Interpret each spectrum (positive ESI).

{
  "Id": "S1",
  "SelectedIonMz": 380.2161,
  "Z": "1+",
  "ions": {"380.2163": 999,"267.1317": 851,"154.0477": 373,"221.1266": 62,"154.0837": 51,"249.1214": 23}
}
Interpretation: Likely formula C17H31N3O5 ([M+Na]+, ion C17H31N3NaO5+). Estimated probability 0.82. Elutes at 9.4 min.
Peaks:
- 380.2163 = C17H31N3NaO5+ precursor
- 267.1317 = C11H20N2NaO4+
- 221.1266 = C10H18N2NaO2+
- 154.0837 = C6H13NNaO2+
- 154.0477 = C5H9NNaO3+

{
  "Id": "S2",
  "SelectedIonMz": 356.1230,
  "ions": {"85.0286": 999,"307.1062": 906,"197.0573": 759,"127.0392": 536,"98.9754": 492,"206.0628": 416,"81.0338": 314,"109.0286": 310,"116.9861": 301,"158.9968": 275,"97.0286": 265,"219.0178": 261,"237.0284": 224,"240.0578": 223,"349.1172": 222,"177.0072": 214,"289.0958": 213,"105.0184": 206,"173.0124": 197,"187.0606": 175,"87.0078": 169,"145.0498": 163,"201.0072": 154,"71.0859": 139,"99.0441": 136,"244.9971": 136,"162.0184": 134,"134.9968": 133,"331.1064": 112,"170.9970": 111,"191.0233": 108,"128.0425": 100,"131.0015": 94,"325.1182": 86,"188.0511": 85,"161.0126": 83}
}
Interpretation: Low-mass fragments fit 127.0392 C6H7O3+, 109.0286 C6H5O2+, 105.0184 C3H5O4+, 99.0441 C5H7O2+, 97.0286 C5H5O2+, 87.0078 C3H3O3+, 85.0286 C4H5O2+, 81.0338 C5H5O+, 71.0859 C5H11+. Elutes at 9.4 min.

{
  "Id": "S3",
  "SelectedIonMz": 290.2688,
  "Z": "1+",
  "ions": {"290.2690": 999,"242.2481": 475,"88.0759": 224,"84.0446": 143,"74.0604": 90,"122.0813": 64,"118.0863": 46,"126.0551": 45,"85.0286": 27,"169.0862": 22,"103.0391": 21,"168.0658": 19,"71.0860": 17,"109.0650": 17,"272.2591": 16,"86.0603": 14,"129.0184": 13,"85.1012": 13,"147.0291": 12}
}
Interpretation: Best ion formula, uncertain: C16H36NO3+. Estimated probability 0.50. Elutes at 9.5 min.
Candidates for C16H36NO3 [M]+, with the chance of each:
- dodecyl-hydroxy-bis(2-hydroxyethyl)azanium, CCCCCCCCCCCC[N+](O)(CCO)CCO: 43%
- none of these: 57%
Peaks:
- 290.2690 = C16H36NO3+ precursor
- 242.2481 = C15H32NO+ loss of CH4O2
- 122.0813 = C4H12NO3+
- 118.0863 = C5H12NO2+
- 103.0391 = C4H7O3+
- 88.0759 = C4H10NO+
- 85.0286 = C4H5O2+
- 84.0446 = C4H6NO+
- 74.0604 = C3H8NO+

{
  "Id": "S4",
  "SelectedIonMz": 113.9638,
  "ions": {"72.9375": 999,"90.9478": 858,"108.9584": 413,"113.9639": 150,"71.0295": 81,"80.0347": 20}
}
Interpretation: Likely iron adduct ion: FeC2H4NO+. Estimated probability 0.97. Elutes at 9.5 min.

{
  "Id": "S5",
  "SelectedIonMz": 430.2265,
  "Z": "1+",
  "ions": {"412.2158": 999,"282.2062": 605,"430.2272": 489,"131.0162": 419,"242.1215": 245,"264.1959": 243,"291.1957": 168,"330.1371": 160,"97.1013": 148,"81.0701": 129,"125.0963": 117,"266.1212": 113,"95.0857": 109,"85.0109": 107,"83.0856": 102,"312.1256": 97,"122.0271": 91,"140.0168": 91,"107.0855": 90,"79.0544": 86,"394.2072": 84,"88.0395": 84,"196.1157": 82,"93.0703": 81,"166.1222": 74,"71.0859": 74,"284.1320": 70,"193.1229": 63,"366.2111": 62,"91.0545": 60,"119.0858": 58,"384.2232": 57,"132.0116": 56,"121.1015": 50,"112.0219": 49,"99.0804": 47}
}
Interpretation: Likely formula C21H35NO6S ([M+H]+, ion C21H36NO6S+). Estimated probability 0.76. Elutes at 9.5 min.
Peaks:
- 430.2272 = C21H36NO6S+ precursor
- 412.2158 = C21H34NO5S+ loss of H2O
- 366.2111 = C20H32NO3S+ loss of CH2O2 + H2O
- 330.1371 = C15H24NO5S+
- 312.1256 = C15H22NO4S+
- 291.1957 = C18H27O3+
- 284.1320 = C14H22NO3S+
- 282.2062 = C16H28NO3+
- 266.1212 = C14H20NO2S+
- 264.1959 = C16H26NO2+
- 242.1215 = C12H20NO2S+
- 196.1157 = C11H18NS+
- 193.1229 = C12H17O2+
- 166.1222 = C10H16NO+
- 140.0168 = C6H6NOS+
- 132.0116 = C4H6NO2S+
- 131.0162 = C5H7O2S+
- 125.0963 = C8H13O+
- 122.0271 = C3H8NO2S+
- 121.1015 = C9H13+
- 119.0858 = C9H11+
- 112.0219 = C5H6NS+
- 107.0855 = C8H11+
- 99.0804 = C6H11O+
- 97.1013 = C7H13+
- 95.0857 = C7H11+
- 93.0703 = C7H9+
- 91.0545 = C7H7+
- 88.0395 = C3H6NO2+
- 85.0109 = C4H5S+
- 83.0856 = C6H11+
- 81.0701 = C6H9+
- 79.0544 = C6H7+
- 71.0859 = C5H11+

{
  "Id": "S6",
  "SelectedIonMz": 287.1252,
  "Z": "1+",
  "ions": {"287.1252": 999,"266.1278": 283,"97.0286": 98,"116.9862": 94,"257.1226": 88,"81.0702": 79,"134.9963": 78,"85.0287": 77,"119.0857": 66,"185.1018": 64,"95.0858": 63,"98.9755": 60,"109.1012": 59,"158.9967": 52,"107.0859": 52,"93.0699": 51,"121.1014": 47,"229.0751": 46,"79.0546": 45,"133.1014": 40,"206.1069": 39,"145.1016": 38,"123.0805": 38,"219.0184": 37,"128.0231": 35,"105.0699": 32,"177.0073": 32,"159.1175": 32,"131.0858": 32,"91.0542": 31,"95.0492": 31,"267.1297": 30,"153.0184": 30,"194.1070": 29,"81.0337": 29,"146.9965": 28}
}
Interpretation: Likely formula C15H20O4 ([M+Na]+, ion C15H20NaO4+). Estimated probability 0.75. Elutes at 9.5 min.
Peaks:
- 287.1252 = C15H20NaO4+ precursor
- 159.1175 = C12H15+
- 153.0184 = C7H5O4+
- 145.1016 = C11H13+
- 133.1014 = C10H13+
- 131.0858 = C10H11+
- 128.0231 = C7H5NaO+•
- 123.0805 = C8H11O+
- 121.1014 = C9H13+
- 119.0857 = C9H11+
- 109.1012 = C8H13+
- 107.0859 = C8H11+
- 105.0699 = C8H9+
- 97.0286 = C5H5O2+
- 95.0858 = C7H11+
- 95.0492 = C6H7O+
- 93.0699 = C7H9+
- 91.0542 = C7H7+
- 85.0287 = C4H5O2+
- 81.0702 = C6H9+
- 81.0337 = C5H5O+
- 79.0546 = C6H7+

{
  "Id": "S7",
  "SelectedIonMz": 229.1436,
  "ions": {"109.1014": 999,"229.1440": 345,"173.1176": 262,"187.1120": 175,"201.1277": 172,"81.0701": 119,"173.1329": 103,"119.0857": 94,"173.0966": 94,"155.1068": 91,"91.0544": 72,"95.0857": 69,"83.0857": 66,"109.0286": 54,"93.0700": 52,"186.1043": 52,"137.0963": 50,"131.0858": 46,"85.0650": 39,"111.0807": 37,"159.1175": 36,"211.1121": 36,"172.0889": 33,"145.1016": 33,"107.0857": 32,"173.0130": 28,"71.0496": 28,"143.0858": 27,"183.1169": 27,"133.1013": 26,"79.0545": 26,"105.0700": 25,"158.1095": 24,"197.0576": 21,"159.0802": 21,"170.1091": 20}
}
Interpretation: Likely formula C12H20O4 ([M+H]+, ion C12H21O4+). Estimated probability 0.85. Elutes at 9.5 min.
Peaks:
- 229.1440 = C12H21O4+ precursor
- 173.1176 = C9H17O3+ loss of C3H4O
- 155.1068 = C9H15O2+ loss of C3H6O2
- 137.0963 = C9H13O+ loss of C3H8O3
- 131.0858 = C10H11+ loss of C2H10O4
- 119.0857 = C9H11+
- 109.1014 = C8H13+
- 109.0286 = C6H5O2+
- 95.0857 = C7H11+
- 93.0700 = C7H9+
- 91.0544 = C7H7+
- 83.0857 = C6H11+
- 81.0701 = C6H9+

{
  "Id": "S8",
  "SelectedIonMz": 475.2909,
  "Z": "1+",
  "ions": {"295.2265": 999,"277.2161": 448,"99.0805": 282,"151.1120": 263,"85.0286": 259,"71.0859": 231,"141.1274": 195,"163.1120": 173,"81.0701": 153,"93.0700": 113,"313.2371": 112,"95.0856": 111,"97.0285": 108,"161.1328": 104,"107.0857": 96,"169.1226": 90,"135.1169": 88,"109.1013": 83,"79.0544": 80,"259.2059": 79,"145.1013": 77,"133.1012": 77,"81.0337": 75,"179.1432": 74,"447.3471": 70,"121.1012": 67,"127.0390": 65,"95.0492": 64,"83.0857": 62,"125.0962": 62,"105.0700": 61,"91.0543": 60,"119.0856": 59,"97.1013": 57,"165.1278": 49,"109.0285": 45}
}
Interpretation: Best ion formula, uncertain: C24H43O9+. Estimated probability 0.76. Elutes at 9.5 min.
Peaks:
- 313.2371 = C18H33O4+
- 295.2265 = C18H31O3+
- 277.2161 = C18H29O2+
- 259.2059 = C18H27O+
- 179.1432 = C12H19O+
- 169.1226 = C10H17O2+
- 165.1278 = C11H17O+
- 163.1120 = C11H15O+
- 161.1328 = C12H17+
- 151.1120 = C10H15O+
- 145.1013 = C11H13+
- 141.1274 = C9H17O+
- 135.1169 = C10H15+
- 133.1012 = C10H13+
- 127.0390 = C6H7O3+
- 125.0962 = C8H13O+
- 121.1012 = C9H13+
- 119.0856 = C9H11+
- 109.1013 = C8H13+
- 109.0285 = C6H5O2+
- 107.0857 = C8H11+
- 105.0700 = C8H9+
- 99.0805 = C6H11O+
- 97.1013 = C7H13+
- 97.0285 = C5H5O2+
- 95.0856 = C7H11+
- 95.0492 = C6H7O+
- 93.0700 = C7H9+
- 91.0543 = C7H7+
- 85.0286 = C4H5O2+
- 83.0857 = C6H11+
- 81.0701 = C6H9+
- 81.0337 = C5H5O+
- 79.0544 = C6H7+
- 71.0859 = C5H11+

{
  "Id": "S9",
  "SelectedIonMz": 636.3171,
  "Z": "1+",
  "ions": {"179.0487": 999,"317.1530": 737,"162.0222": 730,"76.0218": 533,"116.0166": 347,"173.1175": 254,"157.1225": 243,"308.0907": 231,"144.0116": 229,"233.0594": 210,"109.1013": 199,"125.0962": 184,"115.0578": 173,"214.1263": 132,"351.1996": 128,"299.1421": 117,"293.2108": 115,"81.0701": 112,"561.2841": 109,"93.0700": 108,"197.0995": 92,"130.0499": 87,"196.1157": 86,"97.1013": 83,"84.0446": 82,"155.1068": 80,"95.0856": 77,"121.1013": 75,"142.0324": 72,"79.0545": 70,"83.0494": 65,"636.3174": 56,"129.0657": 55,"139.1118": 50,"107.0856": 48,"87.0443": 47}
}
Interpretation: Likely formula C28H49N3O11S ([M+H]+, ion C28H50N3O11S+). Likely class: Carboxylic acids and derivatives. Estimated probability 0.76. Elutes at 9.5 min.
Peaks:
- 636.3174 = C28H50N3O11S+ precursor
- 561.2841 = C26H45N2O9S+ loss of C2H5NO2
- 351.1996 = C20H31O3S+
- 308.0907 = C10H18N3O6S+
- 299.1421 = C14H23N2O3S+
- 293.2108 = C18H29O3+
- 214.1263 = C11H20NOS+
- 197.0995 = C11H17OS+
- 196.1157 = C11H18NS+
- 173.1175 = C9H17O3+
- 162.0222 = C5H8NO3S+
- 157.1225 = C9H17O2+
- 155.1068 = C9H15O2+
- 144.0116 = C5H6NO2S+
- 142.0324 = C6H8NOS+
- 139.1118 = C9H15O+
- 130.0499 = C5H8NO3+
- 129.0657 = C5H9N2O2+
- 125.0962 = C8H13O+
- 121.1013 = C9H13+
- 116.0166 = C4H6NOS+
- 115.0578 = C6H11S+
- 109.1013 = C8H13+
- 107.0856 = C8H11+
- 97.1013 = C7H13+
- 95.0856 = C7H11+
- 93.0700 = C7H9+
- 87.0443 = C4H7O2+
- 84.0446 = C4H6NO+
- 83.0494 = C5H7O+
- 81.0701 = C6H9+
- 79.0545 = C6H7+
- 76.0218 = C2H6NS+

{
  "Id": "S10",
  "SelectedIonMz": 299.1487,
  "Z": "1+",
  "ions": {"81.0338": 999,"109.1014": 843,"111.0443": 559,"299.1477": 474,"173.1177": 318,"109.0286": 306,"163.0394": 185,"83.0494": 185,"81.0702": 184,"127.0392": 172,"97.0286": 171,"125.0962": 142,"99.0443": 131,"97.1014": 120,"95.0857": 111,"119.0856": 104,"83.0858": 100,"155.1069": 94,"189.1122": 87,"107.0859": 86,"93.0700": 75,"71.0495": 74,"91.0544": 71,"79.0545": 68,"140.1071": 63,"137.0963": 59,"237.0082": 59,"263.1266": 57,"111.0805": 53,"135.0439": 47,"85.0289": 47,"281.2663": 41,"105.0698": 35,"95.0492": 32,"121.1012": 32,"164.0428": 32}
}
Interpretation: Best ion formula, uncertain: C15H23O6+. A better scan would help confirm this. Estimated probability 0.84. Elutes at 9.6 min.
Peaks:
- 299.1477 = C15H23O6+ precursor
- 189.1122 = C9H17O4+
- 173.1177 = C9H17O3+
- 163.0394 = C9H7O3+
- 155.1069 = C9H15O2+
- 137.0963 = C9H13O+
- 135.0439 = C8H7O2+
- 127.0392 = C6H7O3+
- 125.0962 = C8H13O+
- 119.0856 = C9H11+
- 111.0805 = C7H11O+
- 111.0443 = C6H7O2+
- 109.1014 = C8H13+
- 109.0286 = C6H5O2+
- 107.0859 = C8H11+
- 99.0443 = C5H7O2+
- 97.1014 = C7H13+
- 97.0286 = C5H5O2+
- 95.0857 = C7H11+
- 93.0700 = C7H9+
- 91.0544 = C7H7+
- 85.0289 = C4H5O2+
- 83.0858 = C6H11+
- 83.0494 = C5H7O+
- 81.0702 = C6H9+
- 81.0338 = C5H5O+
- 79.0545 = C6H7+
- 71.0495 = C4H7O+

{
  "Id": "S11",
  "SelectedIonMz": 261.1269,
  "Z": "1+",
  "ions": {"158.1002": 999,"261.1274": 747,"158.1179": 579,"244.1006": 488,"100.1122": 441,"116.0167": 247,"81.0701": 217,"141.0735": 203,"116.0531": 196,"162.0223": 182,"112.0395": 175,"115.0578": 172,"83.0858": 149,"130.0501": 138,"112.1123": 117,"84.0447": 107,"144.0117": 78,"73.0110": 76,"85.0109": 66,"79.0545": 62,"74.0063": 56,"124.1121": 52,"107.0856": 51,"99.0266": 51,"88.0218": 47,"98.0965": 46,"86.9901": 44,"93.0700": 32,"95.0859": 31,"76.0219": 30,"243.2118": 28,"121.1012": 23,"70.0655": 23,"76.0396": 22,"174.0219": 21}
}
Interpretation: [M+H]+ of C11H20N2O3S; a weak lead is 2-[(2-pentyl-1,3-thiazolidine-4-carbonyl)amino]acetic acid, CCCCCC1NC(C(=O)NCC(=O)O)CS1 or something close to it. Likely class: Carboxylic acids and derivatives. Estimated probability 0.66. Elutes at 9.6 min.
Candidates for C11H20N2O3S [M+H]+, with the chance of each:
- 2-[(2-pentyl-1,3-thiazolidine-4-carbonyl)amino]acetic acid, CCCCCC1NC(C(=O)NCC(=O)O)CS1: 66%
- none of these: 34%
Peaks:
- 261.1274 = C11H21N2O3S+ precursor
- 244.1006 = C11H18NO3S+ loss of NH3
- 162.0223 = C5H8NO3S+ loss of C6H13N
- 158.1179 = C8H16NO2+
- 158.1002 = C8H16NS+
- 144.0117 = C5H6NO2S+
- 141.0735 = C8H13S+
- 130.0501 = C5H8NO3+
- 124.1121 = C8H14N+
- 116.0531 = C5H10NS+
- 116.0167 = C4H6NOS+
- 115.0578 = C6H11S+
- 112.1123 = C7H14N+
- 112.0395 = C5H6NO2+
- 107.0856 = C8H11+
- 100.1122 = C6H14N+
- 99.0266 = C5H7S+
- 98.0965 = C6H12N+
- 88.0218 = C3H6NS+
- 86.9901 = C3H3OS+
- 85.0109 = C4H5S+
- 84.0447 = C4H6NO+
- 83.0858 = C6H11+
- 81.0701 = C6H9+
- 79.0545 = C6H7+
- 74.0063 = C2H4NS+
- 73.0110 = C3H5S+

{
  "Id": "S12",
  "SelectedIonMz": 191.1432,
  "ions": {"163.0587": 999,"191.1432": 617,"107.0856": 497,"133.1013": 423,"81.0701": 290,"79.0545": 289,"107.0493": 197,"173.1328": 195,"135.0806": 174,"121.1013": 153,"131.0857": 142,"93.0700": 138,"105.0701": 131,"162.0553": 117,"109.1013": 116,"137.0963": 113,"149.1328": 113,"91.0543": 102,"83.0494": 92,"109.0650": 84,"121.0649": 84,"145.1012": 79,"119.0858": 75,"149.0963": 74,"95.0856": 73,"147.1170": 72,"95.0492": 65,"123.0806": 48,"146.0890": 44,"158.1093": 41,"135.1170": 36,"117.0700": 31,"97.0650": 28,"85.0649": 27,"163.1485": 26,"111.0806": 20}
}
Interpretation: Ion formula C13H19O+; adduct and structure open. Estimated probability 1.00. Elutes at 9.7 min.
Peaks:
- 191.1432 = C13H19O+ precursor
- 173.1328 = C13H17+ loss of H2O
- 149.1328 = C11H17+ loss of C2H2O
- 149.0963 = C10H13O+ loss of C3H6
- 147.1170 = C11H15+ loss of C2H4O
- 145.1012 = C11H13+ loss of C2H6O
- 137.0963 = C9H13O+ loss of C4H6
- 135.0806 = C9H11O+ loss of C4H8
- 133.1013 = C10H13+ loss of C3H6O
- 131.0857 = C10H11+ loss of C3H8O
- 123.0806 = C8H11O+ loss of C5H8
- 121.1013 = C9H13+ loss of C4H6O
- 121.0649 = C8H9O+ loss of C5H10
- 119.0858 = C9H11+ loss of C4H8O
- 109.1013 = C8H13+ loss of C5H6O
- 109.0650 = C7H9O+ loss of C6H10
- 107.0856 = C8H11+ loss of C5H8O
- 107.0493 = C7H7O+ loss of C6H12
- 105.0701 = C8H9+ loss of C5H10O
- 95.0856 = C7H11+ loss of C6H8O
- 95.0492 = C6H7O+ loss of C7H12
- 93.0700 = C7H9+ loss of C6H10O
- 91.0543 = C7H7+
- 83.0494 = C5H7O+
- 81.0701 = C6H9+
- 79.0545 = C6H7+

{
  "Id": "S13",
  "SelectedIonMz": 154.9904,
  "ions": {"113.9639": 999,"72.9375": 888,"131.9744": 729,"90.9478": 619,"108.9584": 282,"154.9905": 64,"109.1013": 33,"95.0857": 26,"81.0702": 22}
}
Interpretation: Reads as inorganic or metal-containing ion. Estimated probability 0.80. Elutes at 9.7 min.

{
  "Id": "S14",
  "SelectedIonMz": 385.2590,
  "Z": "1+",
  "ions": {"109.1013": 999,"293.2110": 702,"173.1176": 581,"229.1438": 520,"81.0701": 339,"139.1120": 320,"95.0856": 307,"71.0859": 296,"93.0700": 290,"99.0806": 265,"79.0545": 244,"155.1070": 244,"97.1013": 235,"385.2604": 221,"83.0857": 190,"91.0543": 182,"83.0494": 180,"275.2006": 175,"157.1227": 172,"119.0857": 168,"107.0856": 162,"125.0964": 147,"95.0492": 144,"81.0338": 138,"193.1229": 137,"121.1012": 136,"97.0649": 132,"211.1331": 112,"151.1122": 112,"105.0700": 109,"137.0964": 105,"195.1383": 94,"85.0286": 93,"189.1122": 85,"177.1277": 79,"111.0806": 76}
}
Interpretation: A weak lead: MG 18:3;O2, C21H36O6, [M+H]+. Estimated probability 0.61. Elutes at 9.8 min.
Peaks:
- 385.2604 = C21H37O6+ precursor
- 293.2110 = C18H29O3+ loss of C3H8O3
- 275.2006 = C18H27O2+
- 229.1438 = C12H21O4+
- 211.1331 = C12H19O3+
- 195.1383 = C12H19O2+
- 193.1229 = C12H17O2+
- 189.1122 = C9H17O4+
- 177.1277 = C12H17O+
- 173.1176 = C9H17O3+
- 157.1227 = C9H17O2+
- 155.1070 = C9H15O2+
- 151.1122 = C10H15O+
- 139.1120 = C9H15O+
- 137.0964 = C9H13O+
- 125.0964 = C8H13O+
- 121.1012 = C9H13+
- 119.0857 = C9H11+
- 111.0806 = C7H11O+
- 109.1013 = C8H13+
- 107.0856 = C8H11+
- 105.0700 = C8H9+
- 99.0806 = C6H11O+
- 97.1013 = C7H13+
- 97.0649 = C6H9O+
- 95.0856 = C7H11+
- 95.0492 = C6H7O+
- 93.0700 = C7H9+
- 91.0543 = C7H7+
- 85.0286 = C4H5O2+
- 83.0857 = C6H11+
- 83.0494 = C5H7O+
- 81.0701 = C6H9+
- 81.0338 = C5H5O+
- 79.0545 = C6H7+
- 71.0859 = C5H11+

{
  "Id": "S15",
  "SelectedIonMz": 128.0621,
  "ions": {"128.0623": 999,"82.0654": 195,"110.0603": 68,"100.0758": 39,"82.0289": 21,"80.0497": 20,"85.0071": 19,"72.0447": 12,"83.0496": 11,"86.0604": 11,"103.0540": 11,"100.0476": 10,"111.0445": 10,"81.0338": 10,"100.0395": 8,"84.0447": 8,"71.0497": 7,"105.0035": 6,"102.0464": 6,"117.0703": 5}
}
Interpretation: Not annotated. Elutes at 9.8 min.

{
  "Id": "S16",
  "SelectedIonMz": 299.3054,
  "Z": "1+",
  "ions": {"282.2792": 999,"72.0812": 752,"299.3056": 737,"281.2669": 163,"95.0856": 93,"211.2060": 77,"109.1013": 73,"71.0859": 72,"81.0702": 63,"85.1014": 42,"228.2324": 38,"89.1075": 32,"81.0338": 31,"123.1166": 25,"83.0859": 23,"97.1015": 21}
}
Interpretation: Likely formula C18H38N2O ([M+H]+, ion C18H39N2O+). Likely class: Fatty Acyls. Estimated probability 1.00. Elutes at 9.8 min.
Candidates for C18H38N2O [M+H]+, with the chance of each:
- N-(4-aminobutyl)tetradecanamide, CCCCCCCCCCCCCC(=O)NCCCCN: 30%
- none of these: 70%
Peaks:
- 299.3056 = C18H39N2O+ precursor
- 282.2792 = C18H36NO+ loss of NH3
- 211.2060 = C14H27O+ loss of C4H12N2
- 109.1013 = C8H13+
- 95.0856 = C7H11+
- 85.1014 = C6H13+
- 81.0702 = C6H9+
- 72.0812 = C4H10N+
- 71.0859 = C5H11+

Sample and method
Source given for the study: Solanum lycopersicum
Instrument: Q Exactive
Preparation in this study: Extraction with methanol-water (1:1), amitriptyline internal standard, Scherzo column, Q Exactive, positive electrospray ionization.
Extract: methanol-water (1:1)
Method: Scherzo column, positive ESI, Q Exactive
Project: Tomato Endophyte Positive Mode
